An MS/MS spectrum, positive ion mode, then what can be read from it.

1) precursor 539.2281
149.0541;3.7,188.1442;3.2,225.0832;5.9,225.1069;19.6 = C10H18NaO4+,
245.0726;3.5,255.0850;3.2,256.1091;3.7,270.0562;3.2,
293.1076;3.7,293.1458;6.8,336.0834;4.3,337.1063;100.0,
338.1097;25.1,339.1176;8.9,343.1211;3.2,344.0882;3.5,
345.0259;4.0,350.0977;3.1,351.9549;3.5,365.1356;6.8,
381.0880;4.3,381.1303;4.0,381.2116;3.5,397.1792;4.5,
405.0740;3.7,413.0487;3.5,425.0266;4.0,447.0713;5.9,
451.0502;3.9,452.1478;3.5,462.1007;3.7,480.1062;4.3,
521.1199;3.4
Annotation: Ion formula probably C28H36NaO9+. A better scan would help confirm this. Confidence 0.75. It comes off at 2.0 min.

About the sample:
Species: Homo sapiens
Mass spectrometer: maXis
Material: skin
Clinical group: healthy
Data set: DrugMetabolism
